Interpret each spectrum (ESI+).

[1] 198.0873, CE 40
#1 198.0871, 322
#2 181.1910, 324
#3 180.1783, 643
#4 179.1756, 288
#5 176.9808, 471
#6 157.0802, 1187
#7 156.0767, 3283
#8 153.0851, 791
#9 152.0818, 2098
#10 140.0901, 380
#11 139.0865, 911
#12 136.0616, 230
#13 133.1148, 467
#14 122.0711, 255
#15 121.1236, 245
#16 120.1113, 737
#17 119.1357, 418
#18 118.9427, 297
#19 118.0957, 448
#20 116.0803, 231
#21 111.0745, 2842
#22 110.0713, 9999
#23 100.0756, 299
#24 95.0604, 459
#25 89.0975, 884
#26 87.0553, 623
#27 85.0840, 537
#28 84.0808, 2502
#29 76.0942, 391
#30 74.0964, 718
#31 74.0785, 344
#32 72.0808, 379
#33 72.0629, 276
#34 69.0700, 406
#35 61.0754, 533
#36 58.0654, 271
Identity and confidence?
Neutral losses: C2H2O to 156.0767, CH2O2 to 152.0818. Low-mass fragments fit 156.0767 C6H10N3O2+, 152.0818 C7H10N3O+, 139.0865 C7H11N2O+, 110.0713 C5H8N3+, 87.0553 C3H7N2O+, 84.0808 C5H10N+, 74.0964 C4H12N+. Commonly read as 110.0713 (histidine immonium), 84.0808 (lysine or pipecolate immonium), though other structures fit. No confident formula. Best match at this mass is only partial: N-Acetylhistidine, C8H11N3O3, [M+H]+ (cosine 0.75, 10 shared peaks). Retention 2.2 min.

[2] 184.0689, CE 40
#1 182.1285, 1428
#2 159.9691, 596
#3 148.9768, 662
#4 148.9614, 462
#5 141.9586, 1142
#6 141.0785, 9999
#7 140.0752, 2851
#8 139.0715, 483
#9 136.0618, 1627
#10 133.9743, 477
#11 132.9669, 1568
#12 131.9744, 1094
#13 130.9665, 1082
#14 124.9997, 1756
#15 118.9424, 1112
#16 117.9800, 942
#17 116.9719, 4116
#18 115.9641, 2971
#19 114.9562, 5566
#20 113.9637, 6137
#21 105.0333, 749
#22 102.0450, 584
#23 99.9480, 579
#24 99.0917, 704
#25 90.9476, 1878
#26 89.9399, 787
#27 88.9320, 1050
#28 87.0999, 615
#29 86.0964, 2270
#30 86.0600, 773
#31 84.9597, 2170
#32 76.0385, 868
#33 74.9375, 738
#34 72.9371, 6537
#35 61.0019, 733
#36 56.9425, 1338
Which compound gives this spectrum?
Low-mass fragments fit 136.0618 C5H6N5+, 86.0600 C4H8NO+. Commonly read as 136.0618 (protonated adenine), though other structures fit. No confident formula. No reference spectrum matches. The spectrum may be mixed. Retention 2.2 min.

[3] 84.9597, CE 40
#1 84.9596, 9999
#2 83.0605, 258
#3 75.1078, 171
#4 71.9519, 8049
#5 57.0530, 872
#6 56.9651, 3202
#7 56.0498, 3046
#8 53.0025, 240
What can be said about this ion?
Neutral losses: CO to 56.9651. No confident formula. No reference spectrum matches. The spectrum may be mixed. Retention 2.2 min.

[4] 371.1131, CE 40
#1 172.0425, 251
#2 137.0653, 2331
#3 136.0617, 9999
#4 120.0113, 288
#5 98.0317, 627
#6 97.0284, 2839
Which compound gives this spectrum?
Low-mass fragments fit 136.0617 C5H6N5+, 97.0284 C5H5O2+. Commonly read as 136.0617 (protonated adenine), though other structures fit. No confident formula. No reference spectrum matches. Retention 2.2 min.

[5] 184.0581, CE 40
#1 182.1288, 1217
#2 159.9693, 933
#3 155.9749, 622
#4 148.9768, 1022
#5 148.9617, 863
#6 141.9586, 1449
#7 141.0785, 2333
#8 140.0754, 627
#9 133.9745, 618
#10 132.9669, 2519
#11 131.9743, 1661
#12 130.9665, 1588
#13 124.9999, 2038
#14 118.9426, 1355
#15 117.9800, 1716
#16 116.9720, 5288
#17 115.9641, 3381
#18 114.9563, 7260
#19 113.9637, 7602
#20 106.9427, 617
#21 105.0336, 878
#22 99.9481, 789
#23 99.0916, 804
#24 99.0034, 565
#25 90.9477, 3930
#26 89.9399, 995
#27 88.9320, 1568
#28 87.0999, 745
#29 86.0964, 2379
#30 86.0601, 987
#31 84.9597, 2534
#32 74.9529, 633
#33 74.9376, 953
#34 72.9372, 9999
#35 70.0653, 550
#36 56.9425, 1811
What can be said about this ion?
Low-mass fragments fit 86.0601 C4H8NO+, 70.0653 C4H8N+. No confident formula. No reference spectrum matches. The spectrum may be mixed. Retention 2.2 min.

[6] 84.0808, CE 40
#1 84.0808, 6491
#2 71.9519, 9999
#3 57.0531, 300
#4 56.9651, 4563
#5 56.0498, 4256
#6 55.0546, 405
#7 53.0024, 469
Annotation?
Ion formula C5H10N+; adduct and structure open. Retention 2.3 min.

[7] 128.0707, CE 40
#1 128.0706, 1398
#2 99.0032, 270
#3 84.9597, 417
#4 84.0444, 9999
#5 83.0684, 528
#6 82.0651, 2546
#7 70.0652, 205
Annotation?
Neutral losses: CH2O2 to 82.0651. Low-mass fragments fit 84.0444 C4H6NO+, 82.0651 C5H8N+. Commonly read as 84.0444 (glutamate or glutamine fragment), though other structures fit. No confident formula. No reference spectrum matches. Retention 2.3 min.

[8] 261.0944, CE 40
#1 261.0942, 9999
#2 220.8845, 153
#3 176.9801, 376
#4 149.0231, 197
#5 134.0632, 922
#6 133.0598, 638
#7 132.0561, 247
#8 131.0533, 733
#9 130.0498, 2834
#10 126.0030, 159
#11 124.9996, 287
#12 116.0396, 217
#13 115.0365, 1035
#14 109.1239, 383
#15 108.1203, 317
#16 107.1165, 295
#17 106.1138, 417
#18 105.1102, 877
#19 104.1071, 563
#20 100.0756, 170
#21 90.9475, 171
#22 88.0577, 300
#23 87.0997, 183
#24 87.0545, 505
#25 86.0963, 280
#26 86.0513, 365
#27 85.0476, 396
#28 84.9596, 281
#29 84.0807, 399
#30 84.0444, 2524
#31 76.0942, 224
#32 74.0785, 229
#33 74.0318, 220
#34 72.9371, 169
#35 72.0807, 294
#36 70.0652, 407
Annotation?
Neutral losses: C6H10O4 to 115.0365. Low-mass fragments fit 130.0498 C5H8NO3+, 100.0756 C5H10NO+, 86.0963 C5H12N+, 84.0807 C5H10N+, 84.0444 C4H6NO+, 72.0807 C4H10N+, 70.0652 C4H8N+. Commonly read as 84.0444 (glutamate or glutamine fragment), though other structures fit. No confident formula. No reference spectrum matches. Retention 2.3 min.

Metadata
Organism or sample type: Caenorhabditis elegans
Method: positive mode
Extract: Unfractionated
Treatment: heat shock
Data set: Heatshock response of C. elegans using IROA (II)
